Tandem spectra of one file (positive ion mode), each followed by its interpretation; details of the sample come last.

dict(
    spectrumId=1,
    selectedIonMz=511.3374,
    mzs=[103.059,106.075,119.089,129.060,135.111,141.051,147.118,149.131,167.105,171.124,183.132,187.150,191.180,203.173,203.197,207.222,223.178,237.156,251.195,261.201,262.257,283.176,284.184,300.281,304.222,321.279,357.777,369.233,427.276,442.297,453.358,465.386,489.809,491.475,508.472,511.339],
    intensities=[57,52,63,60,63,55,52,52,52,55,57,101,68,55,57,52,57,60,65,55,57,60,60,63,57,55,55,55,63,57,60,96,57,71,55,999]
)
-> Tentative composition C30H48NaO5+. Another ion of the same compound would help confirm this. tR 9.1 min.

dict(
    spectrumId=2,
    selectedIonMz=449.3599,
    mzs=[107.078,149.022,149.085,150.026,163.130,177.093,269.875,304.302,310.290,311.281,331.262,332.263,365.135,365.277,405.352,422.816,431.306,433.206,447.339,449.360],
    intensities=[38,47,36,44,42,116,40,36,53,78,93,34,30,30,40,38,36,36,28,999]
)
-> The ion is C26H50NaO4+. Another ion of the same compound would help confirm this. tR 9.2 min.

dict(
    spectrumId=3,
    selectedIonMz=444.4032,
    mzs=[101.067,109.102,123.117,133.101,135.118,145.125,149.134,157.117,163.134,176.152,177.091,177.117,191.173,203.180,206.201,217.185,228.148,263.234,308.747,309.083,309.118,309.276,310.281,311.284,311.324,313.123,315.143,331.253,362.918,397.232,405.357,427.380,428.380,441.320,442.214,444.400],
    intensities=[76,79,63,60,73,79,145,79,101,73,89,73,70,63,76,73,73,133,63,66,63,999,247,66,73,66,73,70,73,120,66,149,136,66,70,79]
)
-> The ion is C26H54NO4+. This scan alone may not settle the call. Some main peaks are unassigned, so the spectrum may be mixed. tR 9.2 min.

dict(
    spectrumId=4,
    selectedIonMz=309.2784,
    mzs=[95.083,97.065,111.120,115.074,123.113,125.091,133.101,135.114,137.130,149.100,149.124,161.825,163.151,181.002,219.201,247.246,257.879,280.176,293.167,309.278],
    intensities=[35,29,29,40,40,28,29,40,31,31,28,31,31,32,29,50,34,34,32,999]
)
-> Tentative composition C20H37O2+. This scan alone may not settle the call. tR 9.2 min.

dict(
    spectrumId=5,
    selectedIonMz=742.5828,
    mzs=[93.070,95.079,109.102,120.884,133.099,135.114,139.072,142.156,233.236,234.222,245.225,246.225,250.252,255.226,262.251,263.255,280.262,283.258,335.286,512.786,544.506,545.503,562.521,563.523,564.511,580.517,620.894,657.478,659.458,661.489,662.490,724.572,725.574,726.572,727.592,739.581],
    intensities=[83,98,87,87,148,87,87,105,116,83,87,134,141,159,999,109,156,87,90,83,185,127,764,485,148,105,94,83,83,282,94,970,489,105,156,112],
    assignment=["C7H9+","","C8H13+","","C10H13+","","","","","C16H28N+","C18H29+","","C17H32N+","","C18H32N+","","C18H34NO+","","","","C36H66NO2+","C40H65+","C36H68NO3+","","C39H66NO+","","","","","","","C42H78NO8+","","","",""]
)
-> Probably HexCer 36:2;O3, C42H79NO9, as [M+H]+. Confidence 0.80. tR 9.2 min.

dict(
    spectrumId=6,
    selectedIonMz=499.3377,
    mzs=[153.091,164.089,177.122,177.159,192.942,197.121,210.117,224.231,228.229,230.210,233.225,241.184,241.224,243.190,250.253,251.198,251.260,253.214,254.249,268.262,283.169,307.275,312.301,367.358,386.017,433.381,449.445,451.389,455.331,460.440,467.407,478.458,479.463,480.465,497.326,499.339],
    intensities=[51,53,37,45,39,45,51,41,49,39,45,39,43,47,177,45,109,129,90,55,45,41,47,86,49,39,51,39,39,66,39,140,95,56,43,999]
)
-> Tentative composition C29H48NaO5+. Another ion of the same compound would help confirm this. tR 9.2 min.

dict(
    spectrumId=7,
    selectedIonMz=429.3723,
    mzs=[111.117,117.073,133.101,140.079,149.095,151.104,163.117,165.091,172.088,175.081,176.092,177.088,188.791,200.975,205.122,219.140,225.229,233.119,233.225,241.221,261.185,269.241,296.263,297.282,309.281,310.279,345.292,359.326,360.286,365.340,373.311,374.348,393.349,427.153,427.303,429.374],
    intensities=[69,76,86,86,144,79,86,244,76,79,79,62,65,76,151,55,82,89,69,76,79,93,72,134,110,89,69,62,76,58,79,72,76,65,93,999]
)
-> Tentative composition C29H49O2+. tR 9.3 min.

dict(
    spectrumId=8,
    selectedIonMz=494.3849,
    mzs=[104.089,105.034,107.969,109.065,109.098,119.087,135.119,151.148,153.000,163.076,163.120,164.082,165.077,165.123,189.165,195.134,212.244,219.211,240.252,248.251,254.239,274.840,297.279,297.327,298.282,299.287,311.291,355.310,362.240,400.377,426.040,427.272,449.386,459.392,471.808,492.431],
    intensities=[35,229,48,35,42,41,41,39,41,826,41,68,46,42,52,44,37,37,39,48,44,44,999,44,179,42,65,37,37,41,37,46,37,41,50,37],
    assignment=["","C7H5O+","","","","C9H11+","","","","C10H11O2+","","","","","","","","","","","","","C19H37O2+","","","","C20H39O2+","","","","","","","","",""]
)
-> Ion C29H52NO5+, likely [M+NH4]+ of C29H48O5; structure open. Likely class: Benzene and substituted derivatives. This scan alone may not settle the call. Confidence 0.79. tR 9.3 min.
Ranked candidates for C29H48O5 [M+NH4]+: CCCCCCCCCCCCCCCC(=O)OCC(C)OCC(C)OC(=O)c1ccccc1 (in silico), p=15%; something else, p=85%

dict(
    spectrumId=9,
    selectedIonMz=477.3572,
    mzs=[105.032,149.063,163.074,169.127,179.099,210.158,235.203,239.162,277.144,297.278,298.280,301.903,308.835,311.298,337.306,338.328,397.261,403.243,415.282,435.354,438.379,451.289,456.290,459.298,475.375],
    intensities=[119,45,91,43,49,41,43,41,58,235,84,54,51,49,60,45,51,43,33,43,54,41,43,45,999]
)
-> The ion is C29H49O5+. This scan alone may not settle the call. Some main peaks are unassigned, so the spectrum may be mixed. tR 9.3 min.

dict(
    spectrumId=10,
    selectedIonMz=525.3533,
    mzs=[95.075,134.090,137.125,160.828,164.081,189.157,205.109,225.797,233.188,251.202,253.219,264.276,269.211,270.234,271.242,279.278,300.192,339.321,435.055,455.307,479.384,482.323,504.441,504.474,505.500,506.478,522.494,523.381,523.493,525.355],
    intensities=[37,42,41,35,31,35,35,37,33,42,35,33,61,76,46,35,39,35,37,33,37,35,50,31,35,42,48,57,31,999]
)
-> Tentative composition C31H50NaO5+. Another ion of the same compound would help confirm this. tR 9.4 min.

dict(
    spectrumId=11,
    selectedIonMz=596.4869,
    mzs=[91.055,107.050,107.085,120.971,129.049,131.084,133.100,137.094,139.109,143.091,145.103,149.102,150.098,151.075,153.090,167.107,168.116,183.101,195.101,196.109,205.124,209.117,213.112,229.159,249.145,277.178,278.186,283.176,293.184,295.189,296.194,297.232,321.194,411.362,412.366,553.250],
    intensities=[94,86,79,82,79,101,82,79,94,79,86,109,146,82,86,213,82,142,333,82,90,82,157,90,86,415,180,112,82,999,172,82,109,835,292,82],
    assignment=["C7H7+","C7H7O+","C8H11+","","","C10H11+","C10H13+","C9H13O+","","","","","","C9H11O2+","C9H13O2+","C10H15O2+","","C10H15O3+","C11H15O3+","","C13H17O2+","C12H17O3+","C11H17O4+","C16H21O+","C15H21O3+","C17H25O3+","","","","C17H27O4+","","","","","",""]
)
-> Ion C35H66NO6+, likely [M+NH4]+ of C35H62O6; structure open. This scan alone may not settle the call. Confidence 0.82. tR 9.4 min.

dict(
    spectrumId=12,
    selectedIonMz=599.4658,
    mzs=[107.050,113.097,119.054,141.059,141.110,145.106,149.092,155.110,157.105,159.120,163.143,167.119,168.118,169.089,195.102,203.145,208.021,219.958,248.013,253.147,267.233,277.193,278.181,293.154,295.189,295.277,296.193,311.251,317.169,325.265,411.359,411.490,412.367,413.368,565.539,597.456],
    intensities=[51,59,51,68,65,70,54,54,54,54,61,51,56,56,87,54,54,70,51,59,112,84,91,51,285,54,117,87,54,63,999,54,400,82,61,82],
    assignment=["C7H7O+","C7H13O+","","","","","","","","","","","","","C11H15O3+","","","","","","C17H31O2+","C21H25+","","C20H21O2+","C17H27O4+","","","","C19H25O4+","","C29H47O+","","","","",""]
)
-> Tentative composition C38H63O5+. This scan alone may not settle the call. Confidence 0.72. tR 9.4 min.
Ranked candidates for C38H62O5 [M+H]+: CCC(CCC(C)C1CCC2C3C(=O)C=C4CC(OC(=O)CCCCCCCC(=O)O)CCC4(C)C3CCC12C)C(C)C (in silico), p=10%; something else, p=90%

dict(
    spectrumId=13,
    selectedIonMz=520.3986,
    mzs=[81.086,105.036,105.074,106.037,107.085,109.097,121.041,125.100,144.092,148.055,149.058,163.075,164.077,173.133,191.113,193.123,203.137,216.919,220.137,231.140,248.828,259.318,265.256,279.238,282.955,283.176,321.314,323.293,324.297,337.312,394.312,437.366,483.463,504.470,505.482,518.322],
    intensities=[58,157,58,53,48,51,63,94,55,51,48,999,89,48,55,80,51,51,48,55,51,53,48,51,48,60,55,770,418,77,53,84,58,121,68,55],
    assignment=["","","","","C8H11+","","","","","","C9H9O2+","C10H11O2+","","C13H17+","","C12H17O2+","","","","","","","","","","","C22H41O+","C21H39O2+","","","","","","","",""]
)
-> Tentative composition C31H54NO5+. Confidence 0.75. tR 9.4 min.

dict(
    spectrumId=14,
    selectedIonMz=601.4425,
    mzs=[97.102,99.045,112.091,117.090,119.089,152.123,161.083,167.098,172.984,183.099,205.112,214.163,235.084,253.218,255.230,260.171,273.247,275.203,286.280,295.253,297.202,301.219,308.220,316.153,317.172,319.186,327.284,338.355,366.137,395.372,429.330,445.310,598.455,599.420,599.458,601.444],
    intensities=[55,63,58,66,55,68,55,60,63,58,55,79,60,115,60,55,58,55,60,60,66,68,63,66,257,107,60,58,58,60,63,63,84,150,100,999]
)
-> Tentative composition C35H62NaO6+. Another ion of the same compound would help confirm this. tR 9.4 min.

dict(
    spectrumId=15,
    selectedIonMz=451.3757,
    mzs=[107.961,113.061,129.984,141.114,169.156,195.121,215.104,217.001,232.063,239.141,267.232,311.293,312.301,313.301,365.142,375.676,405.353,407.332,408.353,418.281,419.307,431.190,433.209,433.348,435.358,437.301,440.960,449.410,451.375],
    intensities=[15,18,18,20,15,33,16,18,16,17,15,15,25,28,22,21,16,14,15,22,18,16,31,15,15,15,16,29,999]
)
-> The ion is C26H52NaO4+. Another ion of the same compound would help confirm this. tR 9.7 min.

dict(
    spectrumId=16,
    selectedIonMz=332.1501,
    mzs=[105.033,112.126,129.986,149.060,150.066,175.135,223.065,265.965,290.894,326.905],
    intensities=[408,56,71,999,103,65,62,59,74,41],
    assignment=["C7H5O+","","","C9H9O2+","","","","","",""]
)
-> [M+NH4]+ of C18H18O5; probably Diethylene glycol dibenzoate, O=C(OCCOCCOC(=O)c1ccccc1)c1ccccc1 or a near isomer. Likely class: Benzene and substituted derivatives. Confidence 0.86. tR 9.8 min.
Ranked candidates for C18H18O5 [M+NH4]+: Diethylene glycol dibenzoate, O=C(OCCOCCOC(=O)c1ccccc1)c1ccccc1, p=47%; something else, p=53%

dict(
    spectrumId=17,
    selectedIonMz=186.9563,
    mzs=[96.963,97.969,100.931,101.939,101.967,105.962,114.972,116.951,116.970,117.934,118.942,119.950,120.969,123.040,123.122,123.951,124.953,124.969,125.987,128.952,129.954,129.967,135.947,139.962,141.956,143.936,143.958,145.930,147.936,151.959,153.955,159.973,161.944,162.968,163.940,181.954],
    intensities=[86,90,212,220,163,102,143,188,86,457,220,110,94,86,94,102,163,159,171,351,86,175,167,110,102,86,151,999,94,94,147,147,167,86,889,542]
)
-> Reads as inorganic or metal-containing ion. This scan alone may not settle the call. Confidence 0.67. tR 10.0 min.

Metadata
Species: Homo sapiens
Acquired on: maXis
Preparation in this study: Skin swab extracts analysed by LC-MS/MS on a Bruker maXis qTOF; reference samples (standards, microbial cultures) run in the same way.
Material: skin swab
Data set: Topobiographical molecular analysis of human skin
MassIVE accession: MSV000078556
